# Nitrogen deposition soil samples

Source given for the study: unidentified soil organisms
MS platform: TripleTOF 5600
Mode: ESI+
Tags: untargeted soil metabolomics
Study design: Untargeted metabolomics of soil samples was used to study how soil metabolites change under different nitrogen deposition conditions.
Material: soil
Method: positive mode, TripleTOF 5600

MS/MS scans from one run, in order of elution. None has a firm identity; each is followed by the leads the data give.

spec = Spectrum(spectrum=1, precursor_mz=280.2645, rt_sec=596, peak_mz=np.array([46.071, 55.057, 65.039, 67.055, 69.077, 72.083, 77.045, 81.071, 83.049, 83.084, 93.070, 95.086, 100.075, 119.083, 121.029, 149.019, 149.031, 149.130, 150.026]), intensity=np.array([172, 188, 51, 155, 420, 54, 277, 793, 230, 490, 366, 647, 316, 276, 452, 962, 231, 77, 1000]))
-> Best ion formula, uncertain: C18H34NO+. Possibly formed in the source. Some main peaks are unassigned, so the spectrum may be mixed.

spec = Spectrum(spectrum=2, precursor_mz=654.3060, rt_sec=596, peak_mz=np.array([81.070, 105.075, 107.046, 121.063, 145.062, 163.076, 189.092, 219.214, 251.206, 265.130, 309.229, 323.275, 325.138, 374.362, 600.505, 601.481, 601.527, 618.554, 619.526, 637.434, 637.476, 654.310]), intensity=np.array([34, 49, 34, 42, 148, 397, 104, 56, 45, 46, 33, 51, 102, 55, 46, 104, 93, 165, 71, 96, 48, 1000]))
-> Best ion formula, uncertain: C39H44NO8+. A better scan would help confirm this.

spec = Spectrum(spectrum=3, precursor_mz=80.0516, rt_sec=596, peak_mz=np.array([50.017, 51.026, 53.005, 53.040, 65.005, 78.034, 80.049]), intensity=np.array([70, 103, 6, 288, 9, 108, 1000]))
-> Composition C5H6N+; not identified further.

spec = Spectrum(spectrum=4, precursor_mz=701.6191, rt_sec=597, peak_mz=np.array([105.071, 131.085, 355.299, 367.299, 381.384, 384.326, 401.353, 665.596, 666.587, 683.605, 701.614]), intensity=np.array([27, 25, 60, 38, 23, 471, 389, 1000, 42, 205, 331]), label=["", "", "C25H39O+", "", "", "C26H42NO+", "C26H45N2O+", "C44H77N2O2+ (loss of 2 H2O)", "C44H76NO3+ (loss of H2O + NH3)", "C44H79N2O3+ (loss of H2O)", "C44H81N2O4+ precursor"])
-> [M+H]+ of C44H80N2O4; a weak lead is CCCCCCC(O)CCCCCCCCCCC(=O)NCc1cccc(CNC(=O)CCCCCCCCCCC(O)CCCCCC)c1 or something close to it. Class: Fatty Acyls. (p = 0.55).
Chance of each structure for C44H80N2O4 [M+H]+: CCCCCCC(O)CCCCCCCCCCC(=O)NCc1cccc(CNC(=O)CCCCCCCCCCC(O)CCCCCC)c1 (55%); CCCCCCC(O)CCCCCCCCCCC(=O)NCc1ccc(CNC(=O)CCCCCCCCCCC(O)CCCCCC)cc1 (5%); something else (40%)

spec = Spectrum(spectrum=5, precursor_mz=718.6451, rt_sec=597, peak_mz=np.array([355.301, 367.298, 384.325, 401.352, 665.596, 683.608, 701.618]), intensity=np.array([63, 21, 405, 319, 1000, 218, 499]), label=["C25H39O+", "", "", "C26H45N2O+", "C44H77N2O2+ (loss of 2 H2O + NH3)", "C44H79N2O3+ (loss of H2O + NH3)", "C44H81N2O4+ (loss of NH3)"])
-> Ion C44H84N3O4+, likely [M+NH4]+ of C44H80N2O4; structure open. (p = 0.72).
Chance of each structure for C44H80N2O4 [M+NH4]+: CCCCCCC(O)CCCCCCCCCCC(=O)NCc1cccc(CNC(=O)CCCCCCCCCCC(O)CCCCCC)c1 (30%); CCCCCCC(O)CCCCCCCCCCC(=O)NCc1ccc(CNC(=O)CCCCCCCCCCC(O)CCCCCC)cc1 (8%); something else (62%)

spec = Spectrum(spectrum=6, precursor_mz=252.1811, rt_sec=598, peak_mz=np.array([41.040, 45.037, 57.070, 73.030, 89.060, 101.093, 133.086, 151.088, 207.158]), intensity=np.array([78, 373, 64, 1000, 354, 49, 210, 90, 105]), label=["C3H5+", "", "C4H9+ (loss of C7H17NO5)", "C3H5O2+ (loss of C8H21NO3)", "C4H9O2+ (loss of C7H17NO3)", "", "C6H13O3+ (loss of C5H13NO2)", "", "C10H23O4+ (loss of CH3NO)"])
-> [M+NH4]+ of C11H22O5; best candidate, uncertain: 2-[2-(2-butoxyethoxy)ethoxy]ethyl formate, CCCCOCCOCCOCCOC=O. Class: Carboxylic acids and derivatives. (p = 0.60).
Chance of each structure for C11H22O5 [M+NH4]+: 2-[2-(2-butoxyethoxy)ethoxy]ethyl formate, CCCCOCCOCCOCCOC=O (60%); something else (40%)

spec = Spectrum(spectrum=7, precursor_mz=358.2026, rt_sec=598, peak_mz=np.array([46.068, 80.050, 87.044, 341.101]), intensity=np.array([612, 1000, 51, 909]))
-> Best ion formula, uncertain: C21H28NO4+.

spec = Spectrum(spectrum=8, precursor_mz=393.3145, rt_sec=598, peak_mz=np.array([55.058, 57.073, 69.071, 80.050, 95.088, 97.100, 109.100, 121.061, 121.098, 128.064, 143.085, 145.104, 150.028, 151.026, 157.072, 171.120, 173.095, 211.118, 233.236, 268.176, 376.239, 393.313]), intensity=np.array([47, 63, 100, 52, 71, 41, 55, 35, 46, 59, 75, 139, 96, 90, 52, 104, 1000, 61, 32, 34, 81, 671]), label=["", "", "C5H9+", "", "", "C7H13+", "C8H13+", "", "", "", "C11H11+", "", "", "", "", "", "C12H13O+", "", "", "", "", "C28H41O+ precursor"])
-> [M+H]+ of C28H40O; best candidate, uncertain: Ergosta-4,6,8(14),22-tetraen-3-one, CC(C)C(C)C=CC(C)C1CCC2=C3C=CC4=CC(=O)CCC4(C)C3CCC21C. A better scan would help confirm this. (p = 0.62).
Chance of each structure for C28H40O [M+H]+: Ergosta-4,6,8(14),22-tetraen-3-one, CC(C)C(C)C=CC(C)C1CCC2=C3C=CC4=CC(=O)CCC4(C)C3CCC21C (62%); something else (38%)

spec = Spectrum(spectrum=9, precursor_mz=746.6766, rt_sec=598, peak_mz=np.array([355.304, 384.327, 401.354, 665.598, 666.600, 683.616, 693.630, 701.620, 728.562, 746.667]), intensity=np.array([44, 377, 302, 1000, 34, 185, 34, 452, 23, 27]), label=["", "C26H42NO+", "C26H45N2O+", "C44H77N2O2+ (loss of C2H11NO2)", "", "", "", "C44H81N2O4+ (loss of C2H7N)", "", ""])
-> Best ion formula, uncertain: C46H88N3O4+. This ion alone may not settle the call. (p = 0.56)

spec = Spectrum(spectrum=10, precursor_mz=836.5880, rt_sec=599, peak_mz=np.array([167.107, 199.136, 357.256, 375.252, 384.329, 391.246, 409.272, 427.283, 435.318, 445.296, 453.321, 509.363, 527.369, 545.385, 563.393, 613.413, 631.421, 765.519, 783.540, 801.549, 819.559, 836.588]), intensity=np.array([44, 85, 52, 107, 63, 52, 66, 131, 46, 175, 104, 43, 68, 134, 87, 69, 164, 52, 193, 971, 1000, 718]), label=["C10H15O2+", "", "C27H33+", "C23H35O4+", "C26H42NO+", "C23H35O5+", "C27H37O3+", "C27H39O4+", "", "C27H41O5+", "C26H45O6+", "C26H53O9+", "C33H51O5+", "C33H53O6+", "C33H55O7+", "", "C37H59O8+", "C43H73O11+ (loss of C4H9N)", "C47H75O9+ (loss of 2 H2O + NH3)", "C47H77O10+ (loss of H2O + NH3)", "C47H79O11+ (loss of NH3)", "C47H82NO11+ precursor"])
-> Ion C47H82NO11+, likely [M+NH4]+ of C47H78O11; structure open. (p = 0.82)

spec = Spectrum(spectrum=11, precursor_mz=330.1704, rt_sec=599, peak_mz=np.array([91.055, 103.053, 105.070, 107.049, 115.054, 116.056, 117.069, 119.086, 121.030, 121.064, 131.049, 131.087, 133.065, 144.054, 145.066, 147.079, 159.080, 163.076, 177.090, 189.090, 207.075, 330.170]), intensity=np.array([356, 210, 1000, 633, 132, 125, 93, 94, 72, 388, 137, 72, 977, 89, 315, 184, 229, 602, 142, 214, 71, 149]), label=["C7H7+", "C8H7+", "C8H9+", "C7H7O+", "C9H7+", "", "C9H9+", "C9H11+", "", "C8H9O+", "C9H7O+ (loss of C10H17NO3)", "C10H11+ (loss of C9H13NO4)", "C9H9O+ (loss of C10H15NO3)", "", "C10H9O+ (loss of C9H15NO3)", "C10H11O+ (loss of C9H13NO3)", "C11H11O+ (loss of C8H13NO3)", "C10H11O2+ (loss of C9H13NO2)", "C11H13O2+ (loss of C8H11NO2)", "C12H13O2+ (loss of C7H11NO2)", "", "C19H24NO4+ precursor"])
-> [M+NH4]+ of C19H20O4; a weak lead is c1cc(OCC2CO2)ccc1Cc1ccc(OCC2CO2)cc1 or something close to it. Class: Benzene and substituted derivatives. (p = 0.56).
Chance of each structure for C19H20O4 [M+NH4]+: c1cc(OCC2CO2)ccc1Cc1ccc(OCC2CO2)cc1 (30%); c1ccc(OCC2CO2)c(Cc2ccccc2OCC2CO2)c1 (12%); c1ccc(OCC2CO2)c(Cc2ccc(OCC3CO3)cc2)c1 (7%); something else (51%)

spec = Spectrum(spectrum=12, precursor_mz=598.5033, rt_sec=599, peak_mz=np.array([69.072, 93.071, 95.087, 133.103, 135.116, 147.122, 215.178, 241.180, 309.245, 311.261, 327.259, 409.341, 411.357, 545.447, 545.466, 562.494, 563.468, 580.501, 580.539, 580.549, 581.462, 598.507]), intensity=np.array([68, 80, 75, 76, 178, 133, 64, 68, 135, 338, 89, 89, 134, 268, 102, 182, 1000, 106, 106, 106, 265, 108]), label=["", "C7H9+", "C7H11+", "", "C10H15+", "", "C16H23+", "C14H25O3+", "", "", "", "", "", "", "", "", "C35H63O5+ (loss of H2O + NH3)", "", "", "", "", "C35H68NO6+ precursor"])
-> Best ion formula, uncertain: C35H68NO6+. (p = 0.74)

spec = Spectrum(spectrum=13, precursor_mz=718.6451, rt_sec=599, peak_mz=np.array([355.298, 367.299, 384.326, 401.351, 665.596, 666.603, 683.607, 701.616]), intensity=np.array([41, 22, 378, 319, 1000, 22, 203, 427]), label=["", "", "", "C26H45N2O+", "C44H77N2O2+ (loss of 2 H2O + NH3)", "", "C44H79N2O3+ (loss of H2O + NH3)", "C44H81N2O4+ (loss of NH3)"])
-> Ion C44H84N3O4+, likely [M+NH4]+ of C44H80N2O4; structure open. (p = 0.72).
Chance of each structure for C44H80N2O4 [M+NH4]+: CCCCCCC(O)CCCCCCCCCCC(=O)NCc1cccc(CNC(=O)CCCCCCCCCCC(O)CCCCCC)c1 (30%); CCCCCCC(O)CCCCCCCCCCC(=O)NCc1ccc(CNC(=O)CCCCCCCCCCC(O)CCCCCC)cc1 (8%); something else (62%)

spec = Spectrum(spectrum=14, precursor_mz=685.6244, rt_sec=600, peak_mz=np.array([105.069, 281.054, 355.299, 367.307, 384.324, 386.340, 401.355, 403.367, 649.674, 667.519, 667.557, 667.614, 667.667, 685.618]), intensity=np.array([50, 32, 68, 24, 188, 440, 153, 193, 41, 33, 58, 1000, 45, 280]), label=["C8H9+", "", "C25H39O+", "", "C26H42NO+", "C26H44NO+", "C26H45N2O+", "C26H47N2O+", "", "", "", "C44H79N2O2+ (loss of H2O)", "", "C44H81N2O3+ precursor"])
-> Ion C44H81N2O3+, likely [M+H]+ of C44H80N2O3; structure open. Class: Fatty Acyls. (p = 0.87).
Chance of each structure for C44H80N2O3 [M+H]+: CCCCCCCCCCCCCCCCCC(=O)NCc1cccc(CNC(=O)CCCCCCCCCCC(O)CCCCCC)c1 (23%); CCCCCCCCCCCCCCCCCC(=O)NCc1cccc(CNC(=O)CCCCCCCCCCCCCCCCCO)c1 (in silico) (3%); something else (74%)

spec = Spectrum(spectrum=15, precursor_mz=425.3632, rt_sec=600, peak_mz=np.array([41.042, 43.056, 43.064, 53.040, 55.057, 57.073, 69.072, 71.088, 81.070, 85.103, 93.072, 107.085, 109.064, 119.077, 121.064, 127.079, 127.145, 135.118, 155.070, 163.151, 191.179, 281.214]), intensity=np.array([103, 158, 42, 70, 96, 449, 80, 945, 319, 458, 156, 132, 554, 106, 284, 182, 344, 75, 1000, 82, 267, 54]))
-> Composition C26H49O4+; not identified further. A better scan would help confirm this.

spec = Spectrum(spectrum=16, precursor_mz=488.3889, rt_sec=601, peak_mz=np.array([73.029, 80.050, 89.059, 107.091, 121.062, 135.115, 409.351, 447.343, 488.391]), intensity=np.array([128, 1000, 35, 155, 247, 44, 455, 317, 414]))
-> Best ion formula, uncertain: C34H50NO+. A better scan would help confirm this.

spec = Spectrum(spectrum=17, precursor_mz=718.6455, rt_sec=601, peak_mz=np.array([355.301, 367.295, 384.326, 401.351, 665.595, 666.601, 683.605, 701.618]), intensity=np.array([44, 24, 374, 312, 1000, 24, 216, 414]), label=["C25H39O+", "", "C26H42NO+", "C26H45N2O+", "C44H77N2O2+ (loss of 2 H2O + NH3)", "", "C44H79N2O3+ (loss of H2O + NH3)", "C44H81N2O4+ (loss of NH3)"])
-> Ion C44H84N3O4+, likely [M+NH4]+ of C44H80N2O4; structure open. (p = 0.72).
Chance of each structure for C44H80N2O4 [M+NH4]+: CCCCCCC(O)CCCCCCCCCCC(=O)NCc1cccc(CNC(=O)CCCCCCCCCCC(O)CCCCCC)c1 (30%); CCCCCCC(O)CCCCCCCCCCC(=O)NCc1ccc(CNC(=O)CCCCCCCCCCC(O)CCCCCC)cc1 (8%); something else (62%)

spec = Spectrum(spectrum=18, precursor_mz=552.2963, rt_sec=602, peak_mz=np.array([95.089, 105.070, 107.050, 133.066, 145.067, 147.079, 163.077, 163.098, 171.082, 177.095, 189.091, 193.095, 295.113, 309.145, 325.143, 365.260, 379.277, 411.209, 499.444, 517.257, 534.466, 552.291]), intensity=np.array([106, 151, 313, 600, 450, 367, 1000, 169, 223, 218, 278, 130, 241, 110, 141, 119, 122, 126, 105, 177, 216, 440]), label=["", "C8H9+", "C7H7O+", "C9H9O+", "", "C10H11O+", "", "C7H15O4+", "C12H11O+", "", "C12H13O2+", "", "C22H15O+", "C20H21O3+", "C20H21O4+", "", "", "", "", "C32H37O6+ (loss of H2O + NH3)", "", "C32H42NO7+ precursor"])
-> Best ion formula, uncertain: C32H42NO7+. (p = 0.80)

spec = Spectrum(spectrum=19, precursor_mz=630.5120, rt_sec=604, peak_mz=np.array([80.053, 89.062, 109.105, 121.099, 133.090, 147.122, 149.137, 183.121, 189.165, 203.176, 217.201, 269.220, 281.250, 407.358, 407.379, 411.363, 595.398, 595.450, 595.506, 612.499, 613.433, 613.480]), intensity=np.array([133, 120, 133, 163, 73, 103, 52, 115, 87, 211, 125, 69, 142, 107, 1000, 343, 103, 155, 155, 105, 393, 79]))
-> Best ion formula, uncertain: C39H68NO5+.

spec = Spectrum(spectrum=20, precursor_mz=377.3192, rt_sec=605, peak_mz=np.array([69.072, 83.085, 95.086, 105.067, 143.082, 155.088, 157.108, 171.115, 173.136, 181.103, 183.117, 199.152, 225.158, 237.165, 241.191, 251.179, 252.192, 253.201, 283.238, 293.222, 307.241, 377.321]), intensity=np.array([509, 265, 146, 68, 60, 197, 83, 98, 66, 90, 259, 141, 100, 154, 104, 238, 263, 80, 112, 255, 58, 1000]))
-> Best ion formula, uncertain: C28H41+.

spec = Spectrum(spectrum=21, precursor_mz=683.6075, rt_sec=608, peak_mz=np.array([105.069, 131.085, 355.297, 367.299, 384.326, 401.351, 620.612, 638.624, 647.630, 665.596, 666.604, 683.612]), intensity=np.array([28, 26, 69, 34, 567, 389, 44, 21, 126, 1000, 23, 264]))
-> Losses from the precursor: H2O to 665.596, HCl to 647.630. Formula: undetermined. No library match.

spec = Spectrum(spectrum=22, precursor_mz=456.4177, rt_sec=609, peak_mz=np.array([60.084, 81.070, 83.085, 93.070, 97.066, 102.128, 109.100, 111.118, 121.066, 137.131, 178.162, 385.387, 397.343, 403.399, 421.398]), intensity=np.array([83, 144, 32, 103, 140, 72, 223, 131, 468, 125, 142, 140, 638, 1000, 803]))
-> Best ion formula, uncertain: C31H54NO+. A better scan would help confirm this.
